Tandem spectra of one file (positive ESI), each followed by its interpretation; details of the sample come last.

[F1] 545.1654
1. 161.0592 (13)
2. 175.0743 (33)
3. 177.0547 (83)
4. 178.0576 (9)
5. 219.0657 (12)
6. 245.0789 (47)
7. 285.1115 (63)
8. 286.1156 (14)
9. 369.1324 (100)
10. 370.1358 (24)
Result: [M+H]+ of C27H28O12; probably Curcumin glucuronide, COc1cc(C=CC(=O)CC(=O)C=Cc2ccc(OC3OC(C(=O)O)C(O)C(O)C3O)c(OC)c2)ccc1O or a near isomer. Class: Diarylheptanoids. Eluted at 0.9 min.
Possible structures for C27H28O12 [M+H]+ (probability): Curcumin glucuronide, COc1cc(C=CC(=O)CC(=O)C=Cc2ccc(OC3OC(C(=O)O)C(O)C(O)C3O)c(OC)c2)ccc1O, p=75% | COc1cc(C=CC(=O)CC(=O)C=Cc2ccc(OC(=O)C(O)C(O)C(O)C(O)C=O)c(OC)c2)ccc1O, p=3% | COc1cc(C=CC(=O)CC(=O)C=Cc2ccc(O)c(CO)c2)ccc1OC1OC(C(=O)O)C(O)C(O)C1O, p=3% | other, p=19%
Annotated peaks: m/z 161.0592 C10H9O2+ | m/z 175.0743 C11H11O2+ | m/z 177.0547 C10H9O3+ | m/z 219.0657 C12H11O4+ | m/z 245.0789 C14H13O4+ | m/z 285.1115 C17H17O4+ | m/z 369.1324 C21H21O6+ loss of C6H8O6

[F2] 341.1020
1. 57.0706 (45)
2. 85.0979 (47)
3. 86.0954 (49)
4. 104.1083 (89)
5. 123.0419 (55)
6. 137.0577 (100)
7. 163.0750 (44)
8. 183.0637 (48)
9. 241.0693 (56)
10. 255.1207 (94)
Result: Small ions: 86.0954 C5H12N+, 57.0706 C4H9+. Formula: undetermined. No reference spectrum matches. Eluted at 0.6 min.

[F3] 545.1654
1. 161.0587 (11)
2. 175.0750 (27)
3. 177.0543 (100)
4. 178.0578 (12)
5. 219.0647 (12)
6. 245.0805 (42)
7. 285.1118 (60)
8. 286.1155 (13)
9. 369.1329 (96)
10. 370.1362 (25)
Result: [M+H]+ of C27H28O12; probably Curcumin glucuronide, COc1cc(C=CC(=O)CC(=O)C=Cc2ccc(OC3OC(C(=O)O)C(O)C(O)C3O)c(OC)c2)ccc1O or a near isomer. Class: Diarylheptanoids. Eluted at 0.7 min.
Possible structures for C27H28O12 [M+H]+ (probability): Curcumin glucuronide, COc1cc(C=CC(=O)CC(=O)C=Cc2ccc(OC3OC(C(=O)O)C(O)C(O)C3O)c(OC)c2)ccc1O, p=75% | COc1cc(C=CC(=O)CC(=O)C=Cc2ccc(OC(=O)C(O)C(O)C(O)C(O)C=O)c(OC)c2)ccc1O, p=3% | COc1cc(C=CC(=O)CC(=O)C=Cc2ccc(O)c(CO)c2)ccc1OC1OC(C(=O)O)C(O)C(O)C1O, p=3% | other, p=19%
Annotated peaks: m/z 161.0587 C10H9O2+ | m/z 175.0750 C11H11O2+ | m/z 177.0543 C10H9O3+ | m/z 219.0647 C12H11O4+ | m/z 245.0805 C14H13O4+ | m/z 285.1118 C17H17O4+ | m/z 369.1329 C21H21O6+ loss of C6H8O6

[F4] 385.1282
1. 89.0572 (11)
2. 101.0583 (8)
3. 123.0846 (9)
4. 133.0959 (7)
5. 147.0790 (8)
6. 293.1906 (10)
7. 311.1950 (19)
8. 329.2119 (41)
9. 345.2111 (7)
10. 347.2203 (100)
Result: Small ions: 133.0959 C5H13N2O2+. Formula: undetermined. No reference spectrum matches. Eluted at 0.8 min.

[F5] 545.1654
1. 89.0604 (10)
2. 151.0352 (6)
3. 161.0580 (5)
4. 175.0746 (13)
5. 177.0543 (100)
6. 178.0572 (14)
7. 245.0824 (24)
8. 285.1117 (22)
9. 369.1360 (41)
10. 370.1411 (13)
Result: [M+H]+ of C27H28O12; probably Curcumin glucuronide, COc1cc(C=CC(=O)CC(=O)C=Cc2ccc(OC3OC(C(=O)O)C(O)C(O)C3O)c(OC)c2)ccc1O or a near isomer. Class: Diarylheptanoids. Eluted at 0.6 min.
Possible structures for C27H28O12 [M+H]+ (probability): Curcumin glucuronide, COc1cc(C=CC(=O)CC(=O)C=Cc2ccc(OC3OC(C(=O)O)C(O)C(O)C3O)c(OC)c2)ccc1O, p=73% | COc1cc(C=CC(=O)CC(=O)C=Cc2ccc(OC(=O)C(O)C(O)C(O)C(O)C=O)c(OC)c2)ccc1O, p=3% | COc1cc(C=CC(=O)CC(=O)C=Cc2ccc(O)c(CO)c2)ccc1OC1OC(C(=O)O)C(O)C(O)C1O, p=3% | other, p=21%
Annotated peaks: m/z 89.0604 C4H9O2+ | m/z 175.0746 C11H11O2+ | m/z 177.0543 C10H9O3+ | m/z 285.1117 C17H17O4+

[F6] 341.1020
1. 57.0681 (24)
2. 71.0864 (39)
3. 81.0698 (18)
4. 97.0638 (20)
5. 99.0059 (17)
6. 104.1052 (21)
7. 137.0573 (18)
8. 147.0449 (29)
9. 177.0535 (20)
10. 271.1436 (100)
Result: Composition C19H17O6+; not identified further. A better scan would help confirm this. Some main peaks are unassigned, so the spectrum may be mixed. Eluted at 0.7 min.

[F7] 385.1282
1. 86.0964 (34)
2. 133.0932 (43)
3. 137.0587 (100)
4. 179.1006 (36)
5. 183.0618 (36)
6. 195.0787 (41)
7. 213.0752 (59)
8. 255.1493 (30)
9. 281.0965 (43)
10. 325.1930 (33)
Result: [M+Na]+ of C17H19FN4O4; best candidate, uncertain: Marbofloxacin, CN1CCN(c2c(F)cc3c(=O)c(C(=O)O)cn4c3c2OCN4C)CC1. A better scan would help confirm this. Eluted at 0.6 min.
Possible structures for C17H19FN4O4 [M+Na]+ (probability): Marbofloxacin, CN1CCN(c2c(F)cc3c(=O)c(C(=O)O)cn4c3c2OCN4C)CC1, p=58% | other, p=42%
Annotated peaks: m/z 86.0964 C5H12N+ | m/z 137.0587 C8H9O2+ | m/z 183.0618 C7H12NaO4+ | m/z 255.1493 C16H19N2O+ loss of CFN2NaO3 | m/z 281.0965 C16H12FN3O+•

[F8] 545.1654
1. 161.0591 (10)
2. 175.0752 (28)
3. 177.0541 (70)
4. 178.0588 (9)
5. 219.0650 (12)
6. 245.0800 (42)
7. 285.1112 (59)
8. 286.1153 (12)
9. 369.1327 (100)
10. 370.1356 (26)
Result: [M+H]+ of C27H28O12; probably Curcumin glucuronide, COc1cc(C=CC(=O)CC(=O)C=Cc2ccc(OC3OC(C(=O)O)C(O)C(O)C3O)c(OC)c2)ccc1O or a near isomer. Class: Diarylheptanoids. Eluted at 0.8 min.
Possible structures for C27H28O12 [M+H]+ (probability): Curcumin glucuronide, COc1cc(C=CC(=O)CC(=O)C=Cc2ccc(OC3OC(C(=O)O)C(O)C(O)C3O)c(OC)c2)ccc1O, p=75% | COc1cc(C=CC(=O)CC(=O)C=Cc2ccc(OC(=O)C(O)C(O)C(O)C(O)C=O)c(OC)c2)ccc1O, p=3% | COc1cc(C=CC(=O)CC(=O)C=Cc2ccc(O)c(CO)c2)ccc1OC1OC(C(=O)O)C(O)C(O)C1O, p=3% | other, p=19%
Annotated peaks: m/z 161.0591 C10H9O2+ | m/z 175.0752 C11H11O2+ | m/z 177.0541 C10H9O3+ | m/z 219.0650 C12H11O4+ | m/z 245.0800 C14H13O4+ | m/z 285.1112 C17H17O4+ | m/z 369.1327 C21H21O6+ loss of C6H8O6

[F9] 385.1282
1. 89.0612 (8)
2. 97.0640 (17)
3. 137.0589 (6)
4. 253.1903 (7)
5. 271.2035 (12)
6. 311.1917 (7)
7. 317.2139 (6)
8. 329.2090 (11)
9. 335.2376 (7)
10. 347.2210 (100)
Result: Best ion formula, uncertain: C17H19FN4NaO4+. A better scan would help confirm this. Some main peaks are unassigned, so the spectrum may be mixed. Eluted at 0.7 min.

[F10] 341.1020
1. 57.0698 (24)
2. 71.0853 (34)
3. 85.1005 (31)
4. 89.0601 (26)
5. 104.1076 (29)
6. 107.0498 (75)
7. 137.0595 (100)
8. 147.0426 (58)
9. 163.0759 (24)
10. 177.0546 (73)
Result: Likely formula C19H16O6 ([M+H]+, ion C19H17O6+). Eluted at 0.7 min.

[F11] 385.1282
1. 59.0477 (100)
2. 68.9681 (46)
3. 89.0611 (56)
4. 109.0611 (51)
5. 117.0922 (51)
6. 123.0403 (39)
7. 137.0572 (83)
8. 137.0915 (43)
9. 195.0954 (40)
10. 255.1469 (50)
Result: [M+Na]+ of C17H19FN4O4; best candidate, uncertain: Marbofloxacin, CN1CCN(c2c(F)cc3c(=O)c(C(=O)O)cn4c3c2OCN4C)CC1. A better scan would help confirm this. Eluted at 0.7 min.
Possible structures for C17H19FN4O4 [M+Na]+ (probability): Marbofloxacin, CN1CCN(c2c(F)cc3c(=O)c(C(=O)O)cn4c3c2OCN4C)CC1, p=57% | other, p=43%
Annotated peaks: m/z 137.0572 C6H10NaO2+ | m/z 137.0915 C4H13N2O3+ | m/z 255.1469 C16H19N2O+ loss of CFN2NaO3

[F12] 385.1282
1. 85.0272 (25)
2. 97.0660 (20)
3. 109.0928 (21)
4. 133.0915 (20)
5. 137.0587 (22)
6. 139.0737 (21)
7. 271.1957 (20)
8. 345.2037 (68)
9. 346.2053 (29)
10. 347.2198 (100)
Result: Formula: undetermined. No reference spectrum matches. Eluted at 0.8 min.

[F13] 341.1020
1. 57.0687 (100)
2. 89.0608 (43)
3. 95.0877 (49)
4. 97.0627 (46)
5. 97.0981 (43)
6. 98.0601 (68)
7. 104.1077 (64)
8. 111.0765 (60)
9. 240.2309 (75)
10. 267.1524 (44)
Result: Small ions: 104.1077 C5H14NO+, 98.0601 C5H8NO+. Formula: undetermined. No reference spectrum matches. Eluted at 0.9 min.

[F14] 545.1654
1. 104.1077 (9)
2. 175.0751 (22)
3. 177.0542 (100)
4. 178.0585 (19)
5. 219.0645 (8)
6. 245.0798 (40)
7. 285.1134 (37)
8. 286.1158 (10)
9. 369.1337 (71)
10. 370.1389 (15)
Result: [M+H]+ of C27H28O12; probably Curcumin glucuronide, COc1cc(C=CC(=O)CC(=O)C=Cc2ccc(OC3OC(C(=O)O)C(O)C(O)C3O)c(OC)c2)ccc1O or a near isomer. Class: Diarylheptanoids. Eluted at 0.6 min.
Possible structures for C27H28O12 [M+H]+ (probability): Curcumin glucuronide, COc1cc(C=CC(=O)CC(=O)C=Cc2ccc(OC3OC(C(=O)O)C(O)C(O)C3O)c(OC)c2)ccc1O, p=74% | COc1cc(C=CC(=O)CC(=O)C=Cc2ccc(OC(=O)C(O)C(O)C(O)C(O)C=O)c(OC)c2)ccc1O, p=3% | COc1cc(C=CC(=O)CC(=O)C=Cc2ccc(O)c(CO)c2)ccc1OC1OC(C(=O)O)C(O)C(O)C1O, p=3% | other, p=20%
Annotated peaks: m/z 175.0751 C11H11O2+ | m/z 177.0542 C10H9O3+ | m/z 219.0645 C12H11O4+ | m/z 245.0798 C14H13O4+ | m/z 369.1337 C21H21O6+ loss of C6H8O6

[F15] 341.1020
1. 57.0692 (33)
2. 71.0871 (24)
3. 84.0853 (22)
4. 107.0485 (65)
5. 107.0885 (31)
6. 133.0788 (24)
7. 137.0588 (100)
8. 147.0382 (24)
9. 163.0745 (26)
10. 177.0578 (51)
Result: Small ions: 57.0692 C4H9+. Formula: undetermined. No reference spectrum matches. Eluted at 0.6 min.

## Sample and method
Species: Homo sapiens
Mass spectrometer: 6520 Quadrupole Time-of-Flight LC/MS
Study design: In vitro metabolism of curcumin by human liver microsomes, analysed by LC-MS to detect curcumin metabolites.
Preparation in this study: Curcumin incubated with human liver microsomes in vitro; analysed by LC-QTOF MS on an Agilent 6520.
Material: human liver microsomes
Treatment: curcumin
Setting: in vitro incubation
Title: curcumin metabolite by human liver microsomes in vitro
